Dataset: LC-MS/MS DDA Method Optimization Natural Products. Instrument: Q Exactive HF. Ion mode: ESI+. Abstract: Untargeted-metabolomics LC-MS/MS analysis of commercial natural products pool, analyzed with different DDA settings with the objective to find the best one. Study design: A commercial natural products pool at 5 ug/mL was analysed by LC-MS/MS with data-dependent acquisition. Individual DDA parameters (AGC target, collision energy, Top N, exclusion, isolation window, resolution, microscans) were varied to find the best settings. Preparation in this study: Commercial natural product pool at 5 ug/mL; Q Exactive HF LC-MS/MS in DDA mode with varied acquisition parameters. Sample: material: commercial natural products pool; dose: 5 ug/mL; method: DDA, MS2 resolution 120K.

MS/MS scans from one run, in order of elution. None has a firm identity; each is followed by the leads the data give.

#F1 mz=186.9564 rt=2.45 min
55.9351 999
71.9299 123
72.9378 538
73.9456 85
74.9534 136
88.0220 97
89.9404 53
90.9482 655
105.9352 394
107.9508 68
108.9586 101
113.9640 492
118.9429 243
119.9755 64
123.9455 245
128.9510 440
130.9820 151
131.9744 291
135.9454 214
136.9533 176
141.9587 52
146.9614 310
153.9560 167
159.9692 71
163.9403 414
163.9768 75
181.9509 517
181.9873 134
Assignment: Likely inorganic or metal-containing ion.

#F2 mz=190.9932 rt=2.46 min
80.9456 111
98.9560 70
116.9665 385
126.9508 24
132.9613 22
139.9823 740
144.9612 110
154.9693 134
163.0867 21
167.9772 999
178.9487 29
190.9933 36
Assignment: Likely inorganic or metal-containing ion.

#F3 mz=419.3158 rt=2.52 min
51.9812 28
57.0706 549 C4H9+
71.0862 999 C5H11+
81.0234 29
85.1017 531 C6H13+
124.9121 30
139.1747 29
149.0234 862 C8H5O3+
165.9485 29
167.0340 33
168.0355 31
213.2436 29
219.2389 60
219.2425 275
219.2455 45
219.2478 59
219.2501 65
223.9039 30
258.9784 29
263.2052 29
293.0455 31
303.3264 46
356.3012 29
365.9926 29
393.3619 30
407.4241 29
410.2838 36
410.9623 31
Assignment: C26H43O4+; most likely C26H42O4 as [M+H]+. No structure assigned. Likely class: Benzene and substituted derivatives.
Chance of each structure for C26H42O4 [M+H]+: Diisononyl phthalate, CC(C)CCCCCCOC(=O)c1ccccc1C(=O)OCCCCCCC(C)C 0.30 | Bis(3,5,5-trimethylhexyl) phthalate, CC(CCOC(=O)c1ccccc1C(=O)OCCC(C)CC(C)(C)C)CC(C)(C)C 0.05 | bis(2,4-dimethylheptyl) benzene-1,2-dicarboxylate, CCCC(C)CC(C)COC(=O)c1ccccc1C(=O)OCC(C)CC(C)CCC 0.03 | other 0.62

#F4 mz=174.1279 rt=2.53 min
53.9398 12
71.9300 12
72.9378 13
90.9482 9
91.0547 16 C7H7+
105.9352 11
106.0655 22 C7H8N+
106.9206 10
107.9508 9
108.9855 10
115.1558 11
118.0654 88 C8H8N+
127.9780 10
129.9514 12
129.9542 14
130.0654 12 C9H8N+
130.9666 12
131.0732 13
132.0809 250 C9H10N+
144.0809 32 C10H10N+
145.0887 51 C10H11N+•
146.0602 11
146.0795 18
146.0965 20 C10H12N+
148.9771 28
158.0965 21 C11H12N+
159.1043 86 C11H13N+•
174.1279 999 C12H16N+ (precursor)
Assignment: [M+H]+ of C12H15N, probably 2,2,4-Trimethyl-1,2-dihydroquinoline, CC1=CC(C)(C)Nc2ccccc21.
Chance of each structure for C12H15N [M+H]+: 2,2,4-Trimethyl-1,2-dihydroquinoline, CC1=CC(C)(C)Nc2ccccc21 0.86 | other 0.14

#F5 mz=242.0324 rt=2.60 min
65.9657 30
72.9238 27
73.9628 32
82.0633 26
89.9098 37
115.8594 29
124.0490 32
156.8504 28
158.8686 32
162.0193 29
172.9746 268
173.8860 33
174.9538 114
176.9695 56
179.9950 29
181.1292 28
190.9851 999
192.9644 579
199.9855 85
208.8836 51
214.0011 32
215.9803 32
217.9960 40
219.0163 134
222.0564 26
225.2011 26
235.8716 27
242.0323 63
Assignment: Likely inorganic or metal-containing ion.

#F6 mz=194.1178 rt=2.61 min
58.0658 244 C3H8N+
82.9338 36
107.0495 34
135.0442 912 C8H7O2+
141.9705 90
147.9572 20
149.0598 24
156.9577 20
170.9732 61
170.9972 39
194.1177 999 C11H16NO2+ (precursor)
Assignment: C11H16NO2+; most likely C11H15NO2 as [M+H]+. No structure assigned. This scan alone may not settle the call.
Chance of each structure for C11H15NO2 [M+H]+: 1,3-Benzodioxolylbutanamine, CCC(N)Cc1ccc2c(c1)OCO2 0.25 | CNC(C)Cc1cccc(C(=O)O)c1 (in silico) 0.03 | other 0.72

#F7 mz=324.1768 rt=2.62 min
60.0451 22
68.0501 36
74.0970 24
84.0450 72 C4H6NO+
98.0605 22
102.0554 145 C4H8NO2+
115.0393 72 C5H7O3+
126.0552 41 C6H8NO2+
144.0656 145 C6H10NO3+
145.0973 78 C6H13N2O2+
146.0813 23
162.0762 193 C6H12NO4+
163.1078 999 C6H15N2O3+
173.0922 26
187.1079 41 C8H15N2O3+
205.1184 73 C8H17N2O4+
303.3267 41
Assignment: C12H26N3O7+; most likely C12H25N3O7 as [M+H]+. No structure assigned.
Chance of each structure for C12H25N3O7 [M+H]+: 4-O-(6-Amino-6-deoxy-glucopyranosyl)-2-deoxy-streptamine, NCC1OC(OC2C(N)CC(N)C(O)C2O)C(O)C(O)C1O 0.27 | Paromamine, NC1CC(N)C(OC2OC(CO)C(O)C(O)C2N)C(O)C1O 0.21 | Tobramycin, fragment AB or degraded, NC1CC(N)C(OC2OC(CO)C(O)C(N)C2O)C(O)C1O 0.10 | other 0.42

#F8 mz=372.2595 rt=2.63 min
51.0060 55
53.9204 56
74.0971 152
74.1065 64
77.0662 66
89.0602 999 C4H9O2+
91.0578 80
121.1583 60
129.8971 61
133.0861 506 C6H13O3+
137.9588 67
139.1355 64
140.0682 58
151.8549 65
153.9563 64
177.1123 109 C8H17O4+
183.2288 60
224.2823 133
224.2856 186
259.8193 69
284.7567 57
297.0768 62
300.0292 67
303.3300 80
319.9013 75
327.2014 143 C14H31O8+
350.0605 63
357.6816 62
Assignment: C16H38NO8+; most likely C16H34O8 as [M+NH4]+. No structure assigned. This scan alone may not settle the call.
Chance of each structure for C16H34O8 [M+NH4]+: CCOCCOCCOCCOCCOCCOCCOCCO 0.15 | CC(C)(C)OOCCOCCOCCOCCOCCOCCO (in silico) 0.07 | other 0.78

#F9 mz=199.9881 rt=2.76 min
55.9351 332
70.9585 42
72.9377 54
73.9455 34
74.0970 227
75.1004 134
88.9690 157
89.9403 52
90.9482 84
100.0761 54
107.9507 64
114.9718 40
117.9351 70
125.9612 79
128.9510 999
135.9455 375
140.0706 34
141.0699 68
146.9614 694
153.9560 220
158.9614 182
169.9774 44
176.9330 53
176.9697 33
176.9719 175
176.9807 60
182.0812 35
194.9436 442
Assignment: Likely inorganic or metal-containing ion.

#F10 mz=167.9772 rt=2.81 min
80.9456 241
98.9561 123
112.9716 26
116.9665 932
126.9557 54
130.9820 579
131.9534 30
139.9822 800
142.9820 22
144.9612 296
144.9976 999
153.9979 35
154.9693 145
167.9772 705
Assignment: Likely inorganic or metal-containing ion.

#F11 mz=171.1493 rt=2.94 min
55.0549 93 C4H7+
67.0549 22
69.0705 32
71.0498 192 C4H7O+
72.0450 814 C3H6NO+
83.0861 245 C6H11+
85.0653 34
89.0714 999 C3H9N2O+
89.9404 109
97.0080 35
100.1125 95 C6H14N+
103.9399 21
107.9508 84
113.1077 30
125.9612 89
126.9556 21
129.9543 21
130.9666 146
135.1170 22
137.0710 58
142.1466 71
148.0186 42
148.9771 409
171.1492 893 C9H19N2O+ (precursor)
Assignment: C9H19N2O+; most likely C9H18N2O as [M+H]+. No structure assigned.
Chance of each structure for C9H18N2O [M+H]+: 3-Cyclohexyl-1,1-dimethylurea, CN(C)C(=O)NC1CCCCC1 0.49 | other 0.51

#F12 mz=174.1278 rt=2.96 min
55.9351 10
71.9299 9
89.9403 9
90.9482 11
105.9352 18
106.0656 15 C7H8N+
115.0184 9
118.0654 62 C8H8N+
119.0687 13
123.9455 9
128.9509 12
129.9514 10
130.0652 11 C9H8N+
130.9665 12
131.0731 10
132.0809 226 C9H10N+
133.9304 11
144.0808 28 C10H10N+
145.0887 41 C10H11N+•
146.0601 12
146.0795 33
146.0964 16 C10H12N+
148.9772 31
158.0965 21 C11H12N+
159.1043 75 C11H13N+•
160.7998 8
165.9279 8
174.1279 999 C12H16N+ (precursor)
Assignment: [M+H]+ of C12H15N, probably 2,2,4-Trimethyl-1,2-dihydroquinoline, CC1=CC(C)(C)Nc2ccccc21. Likely class: Quinolines and derivatives.
Chance of each structure for C12H15N [M+H]+: 2,2,4-Trimethyl-1,2-dihydroquinoline, CC1=CC(C)(C)Nc2ccccc21 0.87 | other 0.13

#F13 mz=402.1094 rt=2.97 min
87.0446 46 C4H7O2+
89.0602 128
103.0394 142 C4H7O3+
128.0473 54 C7H7NNa+
133.0860 48
156.0090 129
181.0169 41 C5H9O5S+
219.0550 26
219.0584 125 C11H11N2OS+
219.0617 25
219.0638 29
219.0661 27
237.0636 56 C12H10N2NaO2+
243.0741 22
244.0820 35
245.0898 458 C11H14N2NaO3+
254.0247 51 C12H9NNaO2S+
254.0610 28
255.0741 295 C12H12N2NaO3+
271.0512 534 C12H12N2NaO2S+
289.0618 999 C12H14N2NaO3S+
297.1207 36
303.3293 44
312.1318 132 C15H19N3NaO3+
324.1319 172 C16H19N3NaO3+
340.1092 74 C16H19N3NaO2S+
358.1196 391 C16H21N3NaO3S+
402.1093 54 C17H21N3NaO5S+ (precursor)
Assignment: Ion formula probably C17H21N3NaO5S+. Likely class: Carboxylic acids and derivatives.

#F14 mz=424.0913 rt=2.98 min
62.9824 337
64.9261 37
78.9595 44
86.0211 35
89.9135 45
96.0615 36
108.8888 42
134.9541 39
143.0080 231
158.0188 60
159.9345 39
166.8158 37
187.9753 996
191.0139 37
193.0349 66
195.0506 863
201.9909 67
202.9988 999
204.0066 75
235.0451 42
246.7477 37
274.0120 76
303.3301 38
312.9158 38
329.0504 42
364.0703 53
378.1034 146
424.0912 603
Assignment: Formula candidates: C19H23ClN3O2S2+ 0.46.

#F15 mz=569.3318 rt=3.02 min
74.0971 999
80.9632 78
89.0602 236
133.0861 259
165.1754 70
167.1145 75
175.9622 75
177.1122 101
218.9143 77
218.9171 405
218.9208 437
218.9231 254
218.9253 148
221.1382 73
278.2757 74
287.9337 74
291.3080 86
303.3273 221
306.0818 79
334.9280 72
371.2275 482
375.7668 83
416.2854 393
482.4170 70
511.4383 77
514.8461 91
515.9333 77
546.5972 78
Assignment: Ion formula probably C30H49O10+. Much of the strong signal is not assigned to this ion.
